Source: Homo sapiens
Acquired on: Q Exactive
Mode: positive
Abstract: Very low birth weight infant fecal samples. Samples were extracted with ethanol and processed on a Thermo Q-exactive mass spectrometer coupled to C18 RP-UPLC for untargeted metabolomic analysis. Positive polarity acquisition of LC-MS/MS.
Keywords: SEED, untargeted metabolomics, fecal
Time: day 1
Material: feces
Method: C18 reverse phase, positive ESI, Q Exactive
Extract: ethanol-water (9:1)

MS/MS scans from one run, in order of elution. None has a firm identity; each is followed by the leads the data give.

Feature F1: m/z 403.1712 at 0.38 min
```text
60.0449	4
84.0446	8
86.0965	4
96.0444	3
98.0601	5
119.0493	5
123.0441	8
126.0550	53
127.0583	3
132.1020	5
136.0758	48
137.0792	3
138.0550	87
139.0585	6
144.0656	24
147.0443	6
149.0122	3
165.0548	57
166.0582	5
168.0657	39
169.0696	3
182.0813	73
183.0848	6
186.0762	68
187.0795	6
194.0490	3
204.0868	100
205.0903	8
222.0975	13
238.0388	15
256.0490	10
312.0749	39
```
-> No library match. No confident formula. Low-mass fragments fit 144.0656 C6H10NO3+, 84.0446 C4H6NO+.

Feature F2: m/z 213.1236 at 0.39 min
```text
70.0655	100 <C4H8N+>
71.0688	5
105.0336	2
106.0369	2
112.0871	2
116.0707	26 <C5H10NO2+ (C5H7NO lost)>
150.0635	5
169.0974	4
183.1130	2
195.0766	4
213.1236	51 <precursor>
```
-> [M+H]+ of C10H16N2O3; probably Pro-Pro, O=C(O)C1CCCN1C(=O)C1CCCN1 or a near isomer. Likely class: Carboxylic acids and derivatives.
Possible structures for C10H16N2O3 [M+H]+ (probability): Pro-Pro, O=C(O)C1CCCN1C(=O)C1CCCN1 (0.72); none of these (0.28)

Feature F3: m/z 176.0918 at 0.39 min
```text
56.0500	7 <C3H6N+>
70.0655	3
84.0445	100 <C4H6NO+ (C3H8O3 lost)>
85.0285	5 <C4H5O2+ (C3H9NO2 lost)>
85.0478	5
102.0550	5 <C4H8NO2+ (C3H6O2 lost)>
130.0500	53 <C5H8NO3+ (C2H6O lost)>
130.0863	55 <C6H12NO2+ (CH2O2 lost)>
131.0016	3
131.0339	8 <C5H7O4+ (C2H7N lost)>
131.0534	4
131.0898	4
149.0123	10
159.0653	5 <C7H11O4+ (NH3 lost)>
176.0918	11 <precursor>
```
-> [M+H]+ of C7H13NO4, probably Poly(gamma-ethyl L-glutamate), CCOC(=O)CCC(N)C(=O)O. Likely class: Carboxylic acids and derivatives.
Possible structures for C7H13NO4 [M+H]+ (probability): Poly(gamma-ethyl L-glutamate), CCOC(=O)CCC(N)C(=O)O (0.76); none of these (0.24)

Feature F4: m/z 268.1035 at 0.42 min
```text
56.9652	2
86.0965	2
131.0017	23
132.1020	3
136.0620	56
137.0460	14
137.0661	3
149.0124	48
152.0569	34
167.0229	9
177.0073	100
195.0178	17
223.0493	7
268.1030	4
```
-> [M+H]+ of C10H13N5O4; best candidate, uncertain: Adenosine, Nc1ncnc2c1ncn2C1OC(CO)C(O)C1O.

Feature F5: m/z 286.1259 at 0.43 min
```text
60.0812	2 <C3H10N+>
70.0655	2 <C4H8N+>
84.0809	2 <C5H10N+>
85.0286	13 <C4H5O2+>
86.0966	2 <C5H12N+>
100.0758	11 <C5H10NO+>
113.0210	10 <C3H6NaO3+>
124.0393	1
125.0234	6 <C6H5O3+>
132.1023	2 <C6H14NO2+>
143.0323	2 <C4H8NaO4+>
152.0571	3
153.0423	2
153.0617	2
154.0840	16 <C6H13NNaO2+>
155.0870	2
163.1231	1
166.0843	2 <C7H13NNaO2+>
171.0505	11
171.1494	13
172.0582	7 <C5H11NNaO4+>
188.1048	2
196.0945	35 <C8H15NNaO3+ (C3H6O3 lost)>
197.0979	4
206.1154	2 <C10H17NNaO2+ (CH4O4 lost)>
209.0447	7
210.0478	1
224.1266	2 <C10H19NNaO3+ (CH2O3 lost)>
226.1054	3 <C9H17NNaO4+ (C2H4O2 lost)>
227.0546	3
242.1352	2 <C10H21NNaO4+ (CO2 lost)>
244.0786	2 <C8H15NNaO6+ (C3H6 lost)>
250.1046	3
268.1157	7 <C11H19NNaO5+ (H2O lost)>
269.1197	1
286.1260	100 <precursor>
```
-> Best ion formula, uncertain: C11H21NNaO6+.

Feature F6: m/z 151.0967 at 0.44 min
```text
86.0966	3
89.0599	100 <C4H9O2+ (C2H6O2 lost)>
90.0631	5
106.0370	6
107.0704	3
133.0859	2
151.0965	3 <precursor>
```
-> [M+H]+ of C6H14O4, probably Triethylene glycol, OCCOCCOCCO. Likely class: Organooxygen compounds.
Possible structures for C6H14O4 [M+H]+ (probability): Triethylene glycol, OCCOCCOCCO (0.80); none of these (0.20)

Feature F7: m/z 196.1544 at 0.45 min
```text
56.9653	3
73.0288	29 <C3H5O2+>
81.0701	3
87.0443	5 <C4H7O2+>
89.0599	100 <C4H9O2+>
90.0632	6
93.0701	2
95.0493	2
95.0857	2
99.0442	2
105.0335	3
107.0704	6 <C4H11O3+ (C4H11NO lost)>
109.0651	4
110.0603	3
112.0282	3
125.0599	3
131.0017	12
133.0861	22 <C6H13O3+ (C2H9NO lost)>
134.0898	2
137.0600	5
138.0661	3
142.9821	2
149.0124	35
151.0395	5
151.0967	8 <C6H15O4+ (C2H7N lost)>
166.9853	5
167.0230	8
168.9806	2
177.0072	14
178.0866	2
179.0706	4
```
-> [M+NH4]+ of C8H18O4; best candidate, uncertain: 2-[2-(2-Ethoxyethoxy)ethoxy]ethanol, CCOCCOCCOCCO.
Possible structures for C8H18O4 [M+NH4]+ (probability): 2-[2-(2-Ethoxyethoxy)ethoxy]ethanol, CCOCCOCCOCCO (0.51); none of these (0.49)

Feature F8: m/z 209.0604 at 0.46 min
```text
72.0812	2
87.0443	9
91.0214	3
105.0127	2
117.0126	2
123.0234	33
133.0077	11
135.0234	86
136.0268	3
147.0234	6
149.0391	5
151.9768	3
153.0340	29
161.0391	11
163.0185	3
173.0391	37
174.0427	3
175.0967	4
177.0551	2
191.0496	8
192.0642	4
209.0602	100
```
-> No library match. Ranked ion formulas (unconfirmed): C14H9O2+ (score 0.84, explains 69%); C6H13N2O4S+ (score 0.13, explains 82%). Losses from the precursor: 2 H2O to 173.0391. Low-mass fragments fit 87.0443 C4H7O2+.

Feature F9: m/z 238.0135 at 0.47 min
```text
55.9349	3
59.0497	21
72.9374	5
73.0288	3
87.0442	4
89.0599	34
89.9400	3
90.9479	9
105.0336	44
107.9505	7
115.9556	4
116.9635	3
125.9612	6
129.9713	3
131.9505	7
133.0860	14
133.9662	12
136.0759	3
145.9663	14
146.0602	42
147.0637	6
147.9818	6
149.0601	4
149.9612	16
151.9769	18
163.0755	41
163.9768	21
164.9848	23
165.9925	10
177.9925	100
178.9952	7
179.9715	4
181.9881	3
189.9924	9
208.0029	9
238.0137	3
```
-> Likely iron adduct ion: FeC6H14O6+.

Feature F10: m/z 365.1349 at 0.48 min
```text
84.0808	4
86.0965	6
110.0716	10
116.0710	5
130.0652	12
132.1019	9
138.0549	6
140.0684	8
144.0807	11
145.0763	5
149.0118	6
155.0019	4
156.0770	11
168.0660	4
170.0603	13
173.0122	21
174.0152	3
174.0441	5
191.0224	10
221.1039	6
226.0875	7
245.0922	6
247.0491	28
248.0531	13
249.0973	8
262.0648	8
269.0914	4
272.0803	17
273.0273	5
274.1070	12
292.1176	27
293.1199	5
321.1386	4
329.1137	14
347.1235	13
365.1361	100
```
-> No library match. No confident formula. Losses from the precursor: H2O to 347.1235, 2 H2O to 329.1137. Low-mass fragments fit 145.0763 C9H9N2+, 144.0807 C10H10N+, 130.0652 C9H8N+, 116.0710 C5H10NO2+, 86.0965 C5H12N+, 84.0808 C5H10N+. Possible markers: 130.0652 (indole methylene).

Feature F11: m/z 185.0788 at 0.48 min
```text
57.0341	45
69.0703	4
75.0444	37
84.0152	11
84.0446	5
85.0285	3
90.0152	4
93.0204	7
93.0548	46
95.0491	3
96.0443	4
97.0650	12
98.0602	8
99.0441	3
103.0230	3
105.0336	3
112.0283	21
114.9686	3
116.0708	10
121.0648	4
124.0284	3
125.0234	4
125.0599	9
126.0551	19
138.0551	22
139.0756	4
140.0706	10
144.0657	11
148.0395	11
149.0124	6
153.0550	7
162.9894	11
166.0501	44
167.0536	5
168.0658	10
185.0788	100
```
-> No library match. No confident formula. Low-mass fragments fit 144.0657 C6H10NO3+, 116.0708 C5H10NO2+, 93.0548 C3H9O3+, 75.0444 C3H7O2+, 69.0703 C5H9+, 57.0341 C3H5O+.

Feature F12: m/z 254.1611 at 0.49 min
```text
57.0704	3
70.0655	4 <C4H8N+>
71.0859	2
81.0702	2
84.0810	6 <C5H10N+>
87.0442	25 <C4H7O2+>
89.0600	2
95.0858	2
99.0441	3
107.0854	3
120.0809	3
125.0709	2
125.1074	7 <C7H13N2+>
130.0864	3
131.0708	3
137.0458	10 <C5H5N4O+>
148.0753	5 <C9H10NO+>
149.0794	3
155.0301	4
161.0296	9
163.0275	2
165.0545	4
167.1191	6 <C9H15N2O+ (C2H5N3O lost)>
177.0337	6
187.0549	3
194.1289	13 <C10H16N3O+ (CH4N2O lost)>
195.1130	90 <C10H15N2O2+ (CH5N3 lost)>
196.1163	11
208.0972	10 <C9H12N4O2+•>
219.1228	3
233.0599	5
235.0755	2
237.0772	4
237.1348	6 <C11H17N4O2+ (NH3 lost)>
251.0704	6
254.1614	100 <precursor>
```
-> Best ion formula, uncertain: C11H20N5O2+.
Possible structures for C11H19N5O2 [M+H]+ (probability): Verpacamide A, NC(N)=NCCCC1NC(=O)C2CCCN2C1=O (0.32); none of these (0.68)

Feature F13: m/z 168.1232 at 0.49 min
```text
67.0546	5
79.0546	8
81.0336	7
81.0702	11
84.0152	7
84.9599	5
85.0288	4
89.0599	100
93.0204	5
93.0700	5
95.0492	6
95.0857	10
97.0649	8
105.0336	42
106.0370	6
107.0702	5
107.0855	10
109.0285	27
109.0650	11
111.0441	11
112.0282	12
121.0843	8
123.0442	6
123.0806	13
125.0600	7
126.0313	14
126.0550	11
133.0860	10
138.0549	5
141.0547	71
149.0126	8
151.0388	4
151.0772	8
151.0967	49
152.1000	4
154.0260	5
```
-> Best ion formula, uncertain: C6H18NO4+. Some main peaks are unassigned, so the spectrum may be mixed.

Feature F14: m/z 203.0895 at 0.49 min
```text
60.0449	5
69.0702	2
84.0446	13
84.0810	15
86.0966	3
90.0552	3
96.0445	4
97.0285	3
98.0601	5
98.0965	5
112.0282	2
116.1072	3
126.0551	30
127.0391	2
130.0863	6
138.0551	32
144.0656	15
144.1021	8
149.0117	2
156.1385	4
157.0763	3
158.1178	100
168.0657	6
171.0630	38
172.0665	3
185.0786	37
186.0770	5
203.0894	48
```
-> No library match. No confident formula. Losses from the precursor: H2O to 185.0786, CH4O to 171.0630. Low-mass fragments fit 144.0656 C6H10NO3+, 84.0810 C5H10N+, 84.0446 C4H6NO+. Possible markers: 84.0810 (lysine or pipecolate immonium).

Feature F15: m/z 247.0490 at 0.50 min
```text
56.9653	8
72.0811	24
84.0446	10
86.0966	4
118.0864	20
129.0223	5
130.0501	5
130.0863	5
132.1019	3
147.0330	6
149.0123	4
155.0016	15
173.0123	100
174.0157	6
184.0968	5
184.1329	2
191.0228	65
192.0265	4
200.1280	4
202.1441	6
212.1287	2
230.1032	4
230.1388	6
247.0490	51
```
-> Reads as metal adduct ion.
